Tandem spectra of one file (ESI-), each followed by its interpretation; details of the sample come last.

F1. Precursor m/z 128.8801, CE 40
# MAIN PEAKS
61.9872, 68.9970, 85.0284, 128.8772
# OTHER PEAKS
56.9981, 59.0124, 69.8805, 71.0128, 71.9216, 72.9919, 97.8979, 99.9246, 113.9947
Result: No confident formula. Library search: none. The spectrum may be mixed. Retention 1.3 min.

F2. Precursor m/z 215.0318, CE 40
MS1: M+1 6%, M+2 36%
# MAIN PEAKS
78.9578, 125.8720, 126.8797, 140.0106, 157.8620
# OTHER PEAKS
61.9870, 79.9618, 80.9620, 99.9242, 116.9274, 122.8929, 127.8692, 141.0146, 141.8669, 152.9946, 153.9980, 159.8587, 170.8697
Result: C5H12O7P-; most likely C5H13O7P as [M-H]-. No structure assigned. Some main peaks are unassigned, so the spectrum may be mixed. Retention 1.3 min.

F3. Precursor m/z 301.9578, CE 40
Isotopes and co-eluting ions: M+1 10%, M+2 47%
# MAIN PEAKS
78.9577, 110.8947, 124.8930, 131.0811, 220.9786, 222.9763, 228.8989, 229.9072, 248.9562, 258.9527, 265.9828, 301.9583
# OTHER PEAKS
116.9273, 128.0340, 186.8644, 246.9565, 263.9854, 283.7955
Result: Reads as inorganic or metal-containing ion. Retention 1.4 min.

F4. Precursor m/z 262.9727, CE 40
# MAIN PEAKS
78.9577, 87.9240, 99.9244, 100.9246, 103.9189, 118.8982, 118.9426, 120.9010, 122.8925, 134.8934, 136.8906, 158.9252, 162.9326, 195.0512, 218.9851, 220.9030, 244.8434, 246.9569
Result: Reads as inorganic or metal-containing ion. Retention 1.3 min.

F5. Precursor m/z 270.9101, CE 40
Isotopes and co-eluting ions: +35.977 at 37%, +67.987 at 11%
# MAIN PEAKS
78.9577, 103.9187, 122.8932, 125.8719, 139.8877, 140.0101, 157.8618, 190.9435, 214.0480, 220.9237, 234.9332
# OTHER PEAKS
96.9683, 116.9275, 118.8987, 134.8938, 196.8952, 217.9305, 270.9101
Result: Reads as inorganic or metal-containing ion. Retention 1.3 min.

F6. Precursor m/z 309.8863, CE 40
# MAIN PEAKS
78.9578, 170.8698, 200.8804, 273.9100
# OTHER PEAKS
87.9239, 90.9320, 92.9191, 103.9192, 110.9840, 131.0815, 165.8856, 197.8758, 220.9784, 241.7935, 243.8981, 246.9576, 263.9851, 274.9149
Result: Reads as inorganic or metal-containing ion. The spectrum may be mixed. Retention 1.4 min.

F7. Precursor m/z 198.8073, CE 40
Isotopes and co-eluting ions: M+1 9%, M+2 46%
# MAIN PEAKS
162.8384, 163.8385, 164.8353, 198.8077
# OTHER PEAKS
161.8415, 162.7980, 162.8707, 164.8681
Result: Reads as inorganic or metal-containing ion. Retention 1.3 min.

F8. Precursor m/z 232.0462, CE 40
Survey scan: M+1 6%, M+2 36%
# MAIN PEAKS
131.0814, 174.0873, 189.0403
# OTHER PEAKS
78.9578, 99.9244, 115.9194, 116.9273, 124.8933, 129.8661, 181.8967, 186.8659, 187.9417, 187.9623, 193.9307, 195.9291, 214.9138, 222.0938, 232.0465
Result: Reads as inorganic or metal-containing ion. Retention 1.3 min.

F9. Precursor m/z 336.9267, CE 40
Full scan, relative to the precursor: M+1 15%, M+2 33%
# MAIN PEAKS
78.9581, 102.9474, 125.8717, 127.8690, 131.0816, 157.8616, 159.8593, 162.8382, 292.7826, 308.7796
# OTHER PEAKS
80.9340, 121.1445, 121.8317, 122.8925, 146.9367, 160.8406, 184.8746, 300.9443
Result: Reads as inorganic or metal-containing ion. Retention 1.4 min.

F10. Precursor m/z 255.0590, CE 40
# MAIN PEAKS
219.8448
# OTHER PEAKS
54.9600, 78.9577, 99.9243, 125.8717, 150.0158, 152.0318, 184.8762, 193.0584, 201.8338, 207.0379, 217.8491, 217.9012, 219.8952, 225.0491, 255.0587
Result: Ion formula probably C8H12N2NaO6-. This ion alone may not settle the call. Some main peaks are unassigned, so the spectrum may be mixed. Retention 1.4 min.

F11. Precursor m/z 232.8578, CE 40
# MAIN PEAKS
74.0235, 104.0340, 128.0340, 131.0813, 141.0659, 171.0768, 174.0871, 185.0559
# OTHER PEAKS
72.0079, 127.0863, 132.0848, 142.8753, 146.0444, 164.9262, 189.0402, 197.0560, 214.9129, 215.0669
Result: Reads as inorganic or metal-containing ion. A better scan would help confirm this. The spectrum may be mixed. Retention 1.4 min.

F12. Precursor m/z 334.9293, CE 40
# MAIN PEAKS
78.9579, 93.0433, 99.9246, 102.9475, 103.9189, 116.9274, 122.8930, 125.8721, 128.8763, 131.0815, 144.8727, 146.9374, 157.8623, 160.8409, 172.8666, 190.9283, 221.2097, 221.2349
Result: Reads as inorganic or metal-containing ion. The spectrum may be mixed. Retention 1.4 min.

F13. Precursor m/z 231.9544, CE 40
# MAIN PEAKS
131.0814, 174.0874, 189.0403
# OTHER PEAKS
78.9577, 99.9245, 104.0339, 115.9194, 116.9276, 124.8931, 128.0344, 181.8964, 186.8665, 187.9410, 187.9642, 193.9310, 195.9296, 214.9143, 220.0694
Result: Reads as inorganic or metal-containing ion. The spectrum may be mixed. Retention 1.4 min.

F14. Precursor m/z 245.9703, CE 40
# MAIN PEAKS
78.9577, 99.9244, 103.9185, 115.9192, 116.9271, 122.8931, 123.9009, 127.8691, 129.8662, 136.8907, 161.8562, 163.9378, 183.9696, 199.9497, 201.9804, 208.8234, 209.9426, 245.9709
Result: Losses from the precursor: CO2 to 201.9804, C5H7NO3 to 116.9271. No confident formula. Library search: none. Retention 1.4 min.

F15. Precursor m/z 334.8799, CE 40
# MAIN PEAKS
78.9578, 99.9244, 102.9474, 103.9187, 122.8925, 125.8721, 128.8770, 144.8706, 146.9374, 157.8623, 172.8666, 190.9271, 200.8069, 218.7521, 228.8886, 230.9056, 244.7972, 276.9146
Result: Reads as inorganic or metal-containing ion. The spectrum may be mixed. Retention 1.4 min.

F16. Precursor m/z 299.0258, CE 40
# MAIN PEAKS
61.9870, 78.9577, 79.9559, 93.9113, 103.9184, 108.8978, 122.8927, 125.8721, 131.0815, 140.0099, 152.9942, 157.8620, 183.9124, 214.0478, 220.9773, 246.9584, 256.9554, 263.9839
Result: Reads as inorganic or metal-containing ion. The spectrum may be mixed. Retention 1.4 min.

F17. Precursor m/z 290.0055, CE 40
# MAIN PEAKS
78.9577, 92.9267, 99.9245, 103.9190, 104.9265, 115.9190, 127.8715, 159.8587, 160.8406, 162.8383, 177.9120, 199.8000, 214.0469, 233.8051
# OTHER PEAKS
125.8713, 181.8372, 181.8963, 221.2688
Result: Reads as inorganic or metal-containing ion. The spectrum may be mixed. Retention 1.4 min.

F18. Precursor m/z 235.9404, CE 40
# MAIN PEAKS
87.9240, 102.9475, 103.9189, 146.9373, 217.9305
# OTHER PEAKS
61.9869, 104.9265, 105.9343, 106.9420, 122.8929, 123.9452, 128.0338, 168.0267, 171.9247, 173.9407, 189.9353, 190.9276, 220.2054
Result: Reads as inorganic or metal-containing ion. The spectrum may be mixed. Retention 1.4 min.

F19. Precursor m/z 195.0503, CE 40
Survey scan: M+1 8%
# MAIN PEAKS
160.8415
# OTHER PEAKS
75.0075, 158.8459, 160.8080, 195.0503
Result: Ion formula probably C6H11O7-. Some main peaks are unassigned, so the spectrum may be mixed. Retention 1.3 min.

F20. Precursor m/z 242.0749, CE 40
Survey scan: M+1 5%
# MAIN PEAKS
78.9577, 125.8719, 131.0814 [C5H11N2O2- loss of C2H2NNaO3], 134.8934, 174.0873 [C6H12N3O3- loss of CHNaO2], 206.8236
# OTHER PEAKS
61.9870, 103.9187, 122.8927, 135.8933, 142.8745, 157.8619, 160.8408, 162.8375, 168.0264, 185.9011, 199.0693, 242.0773 [C7H13N3NaO5- precursor]
Result: [M-H+HCOONa]- of C6H13N3O3; best candidate, uncertain: Citrulline, NC(=O)NCCCC(N)C(=O)O. Likely class: Carboxylic acids and derivatives. This ion alone may not settle the call. Retention 1.4 min.

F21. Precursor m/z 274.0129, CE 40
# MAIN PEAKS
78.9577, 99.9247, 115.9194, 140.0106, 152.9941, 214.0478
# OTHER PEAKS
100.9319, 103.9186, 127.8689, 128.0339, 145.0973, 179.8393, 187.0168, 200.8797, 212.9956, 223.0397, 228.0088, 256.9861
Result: No confident formula. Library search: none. The spectrum may be mixed. Retention 1.3 min.

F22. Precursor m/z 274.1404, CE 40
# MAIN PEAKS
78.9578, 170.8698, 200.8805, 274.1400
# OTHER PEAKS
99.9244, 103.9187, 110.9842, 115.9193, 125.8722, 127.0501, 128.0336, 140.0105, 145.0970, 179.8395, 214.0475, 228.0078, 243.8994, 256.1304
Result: Ion formula probably C11H20N3O5-. This spectrum alone may not be enough to confirm it. Some main peaks are unassigned, so the spectrum may be mixed. The spectrum may be mixed. Retention 1.4 min.

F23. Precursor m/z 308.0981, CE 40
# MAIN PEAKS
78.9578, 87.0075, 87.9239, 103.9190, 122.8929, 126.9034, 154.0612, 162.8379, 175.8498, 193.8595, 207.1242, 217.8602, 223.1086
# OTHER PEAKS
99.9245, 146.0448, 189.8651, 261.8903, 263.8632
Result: Ion formula probably C11H18NO9-. Some main peaks are unassigned, so the spectrum may be mixed. The spectrum may be mixed. Retention 1.4 min.

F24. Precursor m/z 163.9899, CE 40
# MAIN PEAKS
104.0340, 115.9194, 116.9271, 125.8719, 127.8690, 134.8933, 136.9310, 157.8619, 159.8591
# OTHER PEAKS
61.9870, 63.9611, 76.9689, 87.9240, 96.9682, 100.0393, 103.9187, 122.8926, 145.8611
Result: Reads as inorganic or metal-containing ion. The spectrum may be mixed. Retention 1.4 min.

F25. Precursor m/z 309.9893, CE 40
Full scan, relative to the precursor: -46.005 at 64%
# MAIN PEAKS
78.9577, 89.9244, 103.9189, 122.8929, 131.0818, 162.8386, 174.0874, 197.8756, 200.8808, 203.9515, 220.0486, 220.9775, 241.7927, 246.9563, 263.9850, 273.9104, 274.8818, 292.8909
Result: Reads as inorganic or metal-containing ion. Retention 1.4 min.

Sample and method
Species: Edwardsiella tarda
Acquired on: Agilent 6470A
Run details: strain: ATCC 15947; medium: M9 minimal medium; treatment: control (no arginine); time: 5 h; material: Bacterial cells; chromatography: Normal phase; Agilent ZORBAX Eclipse Plus C18 (100 x 2.1 mm, 3.5 µm)
Study: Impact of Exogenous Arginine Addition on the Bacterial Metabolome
